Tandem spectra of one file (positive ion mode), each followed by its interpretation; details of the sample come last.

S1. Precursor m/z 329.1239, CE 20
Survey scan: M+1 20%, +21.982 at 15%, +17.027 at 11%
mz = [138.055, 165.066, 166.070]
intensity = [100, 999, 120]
annotation = ["C7H8NO2+", "C8H9N2O2+", ""]
Result: Best ion formula, uncertain: C16H17N4O4+. (p = 0.51). Eluted at 16 s.

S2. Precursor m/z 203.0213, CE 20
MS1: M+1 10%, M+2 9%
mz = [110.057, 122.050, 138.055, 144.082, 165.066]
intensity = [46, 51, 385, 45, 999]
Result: Ion formula C8H8KN2O2+; adduct and structure open. Another ion of the same compound would help confirm this. Some main peaks are unassigned, so the spectrum may be mixed. Eluted at 16 s.

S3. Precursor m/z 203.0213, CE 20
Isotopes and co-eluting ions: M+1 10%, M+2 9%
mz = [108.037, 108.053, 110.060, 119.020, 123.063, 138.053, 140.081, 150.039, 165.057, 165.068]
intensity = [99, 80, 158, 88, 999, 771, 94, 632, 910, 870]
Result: Ion formula C8H8KN2O2+; adduct and structure open. Another ion of the same compound would help confirm this. Some main peaks are unassigned, so the spectrum may be mixed. Eluted at 17 s.

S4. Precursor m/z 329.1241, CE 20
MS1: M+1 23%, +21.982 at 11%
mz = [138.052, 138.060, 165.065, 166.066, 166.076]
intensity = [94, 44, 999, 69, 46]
annotation = ["", "", "C8H9N2O2+", "", ""]
Result: Best ion formula, uncertain: C16H17N4O4+. (p = 0.51). Eluted at 17 s.

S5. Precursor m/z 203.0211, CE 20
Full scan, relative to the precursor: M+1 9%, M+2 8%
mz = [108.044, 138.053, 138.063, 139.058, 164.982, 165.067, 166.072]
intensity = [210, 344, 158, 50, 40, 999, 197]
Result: Ion formula C8H8KN2O2+; adduct and structure open. Another ion of the same compound would help confirm this. Some main peaks are unassigned, so the spectrum may be mixed. Eluted at 18 s.

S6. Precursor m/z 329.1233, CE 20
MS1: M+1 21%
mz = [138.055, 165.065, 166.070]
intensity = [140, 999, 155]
annotation = ["C7H8NO2+", "C8H9N2O2+", ""]
Result: Best ion formula, uncertain: C16H17N4O4+. (p = 0.51). Eluted at 18 s.

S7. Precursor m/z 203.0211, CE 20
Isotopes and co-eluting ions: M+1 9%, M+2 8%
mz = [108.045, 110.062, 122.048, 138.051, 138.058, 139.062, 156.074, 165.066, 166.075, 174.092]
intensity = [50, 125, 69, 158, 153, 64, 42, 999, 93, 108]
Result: Ion formula C8H8KN2O2+; adduct and structure open. Another ion of the same compound would help confirm this. Some main peaks are unassigned, so the spectrum may be mixed. Eluted at 19 s.

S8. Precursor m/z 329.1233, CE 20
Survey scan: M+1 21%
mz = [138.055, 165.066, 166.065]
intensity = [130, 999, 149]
annotation = ["C7H8NO2+", "C8H9N2O2+", "C12H8N+"]
Result: Best ion formula, uncertain: C16H17N4O4+. (p = 0.51). Eluted at 20 s.

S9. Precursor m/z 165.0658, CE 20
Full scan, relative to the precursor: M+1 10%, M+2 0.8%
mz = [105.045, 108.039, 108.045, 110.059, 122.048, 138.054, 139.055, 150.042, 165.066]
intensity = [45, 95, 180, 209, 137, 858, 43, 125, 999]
annotation = ["C6H5N2+ (C2H4O2 lost)", "", "C6H6NO+ (C2H3NO lost)", "", "C6H6N2O+•", "C7H8NO2+ (HCN lost)", "", "C7H6N2O2+•", "C8H9N2O2+ (precursor)"]
Result: Likely ricinine, COc1ccn(C)c(=O)c1C#N (C8H8N2O2, [M+H]+). Likely class: Pyridines and derivatives. (p = 0.75). Eluted at 21 s.
Chance of each structure for C8H8N2O2 [M+H]+: ricinine, COc1ccn(C)c(=O)c1C#N: 0.75; COc1cc[nH]c(=O)c1CC#N (in silico): 0.04; something else: 0.21

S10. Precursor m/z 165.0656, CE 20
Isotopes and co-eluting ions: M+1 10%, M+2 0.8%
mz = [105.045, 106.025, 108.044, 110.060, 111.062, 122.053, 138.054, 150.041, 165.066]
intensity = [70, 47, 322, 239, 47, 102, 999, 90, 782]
annotation = ["C6H5N2+ (C2H4O2 lost)", "", "C6H6NO+ (C2H3NO lost)", "C6H8NO+ (C2HNO lost)", "", "", "C7H8NO2+ (HCN lost)", "", "C8H9N2O2+ (precursor)"]
Result: Likely ricinine, COc1ccn(C)c(=O)c1C#N (C8H8N2O2, [M+H]+). Likely class: Pyridines and derivatives. (p = 0.75). Eluted at 21 s.
Chance of each structure for C8H8N2O2 [M+H]+: ricinine, COc1ccn(C)c(=O)c1C#N: 0.75; COc1cc[nH]c(=O)c1CC#N (in silico): 0.04; something else: 0.21

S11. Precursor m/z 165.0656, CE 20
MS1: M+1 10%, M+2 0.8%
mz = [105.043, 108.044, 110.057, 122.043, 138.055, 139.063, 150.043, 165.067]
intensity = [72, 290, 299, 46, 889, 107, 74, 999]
annotation = ["", "C6H6NO+ (C2H3NO lost)", "", "", "C7H8NO2+ (HCN lost)", "C7H9NO2+•", "", "C8H9N2O2+ (precursor)"]
Result: Tentatively ricinine, COc1ccn(C)c(=O)c1C#N (C8H8N2O2, [M+H]+). This scan alone may not settle the call. (p = 0.54). Eluted at 22 s.
Chance of each structure for C8H8N2O2 [M+H]+: ricinine, COc1ccn(C)c(=O)c1C#N: 0.54; something else: 0.46

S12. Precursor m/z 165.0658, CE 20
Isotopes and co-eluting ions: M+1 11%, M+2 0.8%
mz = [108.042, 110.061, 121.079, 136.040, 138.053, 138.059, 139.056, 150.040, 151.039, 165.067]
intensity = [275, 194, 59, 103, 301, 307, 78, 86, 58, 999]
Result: Best ion formula, uncertain: C8H9N2O2+. Eluted at 22 s.

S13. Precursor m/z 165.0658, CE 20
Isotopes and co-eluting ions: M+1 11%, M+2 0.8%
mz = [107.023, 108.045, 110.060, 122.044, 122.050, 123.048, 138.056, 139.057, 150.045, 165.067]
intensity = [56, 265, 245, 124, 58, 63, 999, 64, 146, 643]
annotation = ["", "C6H6NO+ (C2H3NO lost)", "C6H8NO+ (C2HNO lost)", "", "", "", "C7H8NO2+ (HCN lost)", "", "", "C8H9N2O2+ (precursor)"]
Result: Tentatively ricinine, COc1ccn(C)c(=O)c1C#N (C8H8N2O2, [M+H]+). This scan alone may not settle the call. (p = 0.54). Eluted at 22 s.
Chance of each structure for C8H8N2O2 [M+H]+: ricinine, COc1ccn(C)c(=O)c1C#N: 0.54; something else: 0.46

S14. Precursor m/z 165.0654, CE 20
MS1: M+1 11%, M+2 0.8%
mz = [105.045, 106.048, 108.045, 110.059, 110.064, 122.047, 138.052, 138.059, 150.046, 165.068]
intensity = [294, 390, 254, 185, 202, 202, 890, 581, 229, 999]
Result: Neutral losses: C2H4O2 to 105.045. Low-mass fragments fit 105.045 C6H5N2+. Formula: undetermined. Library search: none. Eluted at 23 s.

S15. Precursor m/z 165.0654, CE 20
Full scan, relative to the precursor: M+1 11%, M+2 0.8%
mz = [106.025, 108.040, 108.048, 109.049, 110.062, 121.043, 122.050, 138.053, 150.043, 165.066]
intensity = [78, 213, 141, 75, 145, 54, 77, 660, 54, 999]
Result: Best ion formula, uncertain: C8H9N2O2+. This scan alone may not settle the call. Some main peaks are unassigned, so the spectrum may be mixed. Eluted at 23 s.

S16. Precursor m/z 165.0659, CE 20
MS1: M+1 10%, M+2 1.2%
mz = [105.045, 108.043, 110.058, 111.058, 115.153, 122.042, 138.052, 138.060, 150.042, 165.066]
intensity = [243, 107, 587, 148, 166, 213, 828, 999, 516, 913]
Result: Best ion formula, uncertain: C8H9N2O2+. This scan alone may not settle the call. Some main peaks are unassigned, so the spectrum may be mixed. Eluted at 23 s.

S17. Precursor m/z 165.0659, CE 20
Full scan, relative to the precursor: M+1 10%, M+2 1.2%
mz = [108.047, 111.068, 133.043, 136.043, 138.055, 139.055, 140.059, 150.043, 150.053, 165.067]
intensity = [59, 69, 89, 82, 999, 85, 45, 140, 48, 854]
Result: Neutral losses: HCN to 138.055. Candidate ion formulas, none certain: C8H9N2O2+ (score 0.60, explains 54%). The first would be C8H8N2O2 as [M+H]+. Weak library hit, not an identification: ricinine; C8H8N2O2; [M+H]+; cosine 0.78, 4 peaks. Eluted at 23 s.

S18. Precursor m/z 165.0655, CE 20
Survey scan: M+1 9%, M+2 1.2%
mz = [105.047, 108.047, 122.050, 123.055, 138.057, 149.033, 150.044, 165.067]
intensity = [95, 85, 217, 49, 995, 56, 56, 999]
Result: Ion formula C8H9N2O2+; adduct and structure open. This scan alone may not settle the call. Some main peaks are unassigned, so the spectrum may be mixed. Eluted at 24 s.

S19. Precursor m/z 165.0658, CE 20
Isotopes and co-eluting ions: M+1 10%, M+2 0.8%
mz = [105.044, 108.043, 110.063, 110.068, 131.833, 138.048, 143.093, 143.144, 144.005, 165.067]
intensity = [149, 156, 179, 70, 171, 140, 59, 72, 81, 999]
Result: Best ion formula, uncertain: C8H9N2O2+. This scan alone may not settle the call. Eluted at 24 s.

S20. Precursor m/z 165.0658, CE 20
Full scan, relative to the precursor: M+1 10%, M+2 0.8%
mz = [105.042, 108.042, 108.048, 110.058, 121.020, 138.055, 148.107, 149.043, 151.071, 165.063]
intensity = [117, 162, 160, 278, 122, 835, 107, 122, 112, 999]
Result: Likely ricinine, COc1ccn(C)c(=O)c1C#N or a close isomer (C8H8N2O2, [M+H]+). Eluted at 24 s.

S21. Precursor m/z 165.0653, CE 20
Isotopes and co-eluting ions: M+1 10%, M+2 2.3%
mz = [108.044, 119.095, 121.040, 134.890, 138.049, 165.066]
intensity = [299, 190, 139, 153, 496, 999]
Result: Ion formula C8H9N2O2+; adduct and structure open. This scan alone may not settle the call. Eluted at 25 s.

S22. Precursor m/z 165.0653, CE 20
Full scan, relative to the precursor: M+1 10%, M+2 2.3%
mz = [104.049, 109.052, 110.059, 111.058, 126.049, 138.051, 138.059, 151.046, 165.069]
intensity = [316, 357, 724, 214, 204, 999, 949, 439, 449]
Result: Best ion formula, uncertain: C8H9N2O2+. Some main peaks are unassigned, so the spectrum may be mixed. Eluted at 26 s.

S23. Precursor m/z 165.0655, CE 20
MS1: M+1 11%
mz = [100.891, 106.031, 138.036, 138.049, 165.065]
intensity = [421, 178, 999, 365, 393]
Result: Best ion formula, uncertain: C8H9N2O2+. Some main peaks are unassigned, so the spectrum may be mixed. Eluted at 26 s.

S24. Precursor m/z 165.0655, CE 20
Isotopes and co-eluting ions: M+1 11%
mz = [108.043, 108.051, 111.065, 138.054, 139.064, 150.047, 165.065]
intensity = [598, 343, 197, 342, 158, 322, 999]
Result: Ion formula C8H9N2O2+; adduct and structure open. Eluted at 26 s.

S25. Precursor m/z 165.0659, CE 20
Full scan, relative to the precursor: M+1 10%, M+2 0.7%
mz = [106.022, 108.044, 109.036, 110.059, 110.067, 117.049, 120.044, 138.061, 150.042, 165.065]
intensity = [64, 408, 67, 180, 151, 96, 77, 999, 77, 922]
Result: Ion formula C8H9N2O2+; adduct and structure open. This scan alone may not settle the call. Eluted at 27 s.

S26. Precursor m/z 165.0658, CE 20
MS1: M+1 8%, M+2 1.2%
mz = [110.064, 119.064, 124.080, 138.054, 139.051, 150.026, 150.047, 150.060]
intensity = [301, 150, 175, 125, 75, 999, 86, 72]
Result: Best ion formula, uncertain: C8H9N2O2+. Some main peaks are unassigned, so the spectrum may be mixed. Eluted at 27 s.

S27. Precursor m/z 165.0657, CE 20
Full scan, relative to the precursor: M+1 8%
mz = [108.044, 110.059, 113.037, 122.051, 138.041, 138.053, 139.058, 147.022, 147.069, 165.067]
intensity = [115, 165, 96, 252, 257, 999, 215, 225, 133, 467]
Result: Tentatively ricinine, COc1ccn(C)c(=O)c1C#N (C8H8N2O2, [M+H]+). Some main peaks are unassigned, so the spectrum may be mixed. Eluted at 28 s.

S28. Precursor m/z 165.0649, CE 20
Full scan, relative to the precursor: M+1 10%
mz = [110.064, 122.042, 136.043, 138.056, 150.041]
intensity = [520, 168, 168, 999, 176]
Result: Ion formula C8H9N2O2+; adduct and structure open. This scan alone may not settle the call. Eluted at 29 s.

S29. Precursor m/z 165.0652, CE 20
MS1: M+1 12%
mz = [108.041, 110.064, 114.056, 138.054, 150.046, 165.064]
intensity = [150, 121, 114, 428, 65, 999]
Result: Ion formula C8H9N2O2+; adduct and structure open. This scan alone may not settle the call. Eluted at 29 s.

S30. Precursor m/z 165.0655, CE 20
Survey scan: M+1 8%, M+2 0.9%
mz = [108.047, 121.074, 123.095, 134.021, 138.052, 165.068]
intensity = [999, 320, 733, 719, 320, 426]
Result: Best ion formula, uncertain: C8H9N2O2+. Some main peaks are unassigned, so the spectrum may be mixed. Eluted at 30 s.

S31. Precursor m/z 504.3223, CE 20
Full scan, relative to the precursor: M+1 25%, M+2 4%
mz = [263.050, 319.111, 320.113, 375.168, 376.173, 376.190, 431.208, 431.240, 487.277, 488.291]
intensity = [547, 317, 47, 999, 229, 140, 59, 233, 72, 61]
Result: Best ion formula, uncertain: C29H47NO4P+. Another ion of the same compound would help confirm this. Some main peaks are unassigned, so the spectrum may be mixed. Eluted at 108 s.

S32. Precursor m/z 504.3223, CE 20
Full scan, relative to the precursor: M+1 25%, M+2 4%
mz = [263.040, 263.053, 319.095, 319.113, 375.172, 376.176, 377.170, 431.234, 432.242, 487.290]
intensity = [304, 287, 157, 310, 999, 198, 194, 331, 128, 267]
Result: Best ion formula, uncertain: C29H47NO4P+. Another ion of the same compound would help confirm this. Eluted at 108 s.

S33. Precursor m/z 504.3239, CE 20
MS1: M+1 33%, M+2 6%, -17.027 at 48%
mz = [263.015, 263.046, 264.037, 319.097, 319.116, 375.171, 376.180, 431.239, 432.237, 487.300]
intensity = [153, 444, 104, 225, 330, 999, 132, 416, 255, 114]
annotation = ["", "C13H12O4P+", "", "", "", "C21H28O4P+", "C21H29O4P+•", "", "", "C29H44O4P+ (NH3 lost)"]
Result: Best ion formula, uncertain: C29H47NO4P+. (p = 0.62). Eluted at 109 s.
Chance of each structure for C29H43O4P [M+NH4]+: CC(C)(C)c1cc2c(c(C(C)(C)C)c1)OP(=O)(O)Oc1c(cc(C(C)(C)C)cc1C(C)(C)C)C2: 0.49; something else: 0.51

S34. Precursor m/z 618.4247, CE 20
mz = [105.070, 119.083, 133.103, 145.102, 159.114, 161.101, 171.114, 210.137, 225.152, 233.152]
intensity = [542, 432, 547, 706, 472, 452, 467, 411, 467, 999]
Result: Low-mass fragments fit 145.102 C11H13+, 105.070 C8H9+. Formula: undetermined. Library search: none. Eluted at 122 s.

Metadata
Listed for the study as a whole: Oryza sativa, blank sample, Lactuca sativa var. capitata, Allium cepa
Mass spectrometer: Waters Xevo G2 Q-Tof
This injection: tissue: leaf, stem; growth med: soil (promix and vermiculite); organism: Ricinus communis
Project: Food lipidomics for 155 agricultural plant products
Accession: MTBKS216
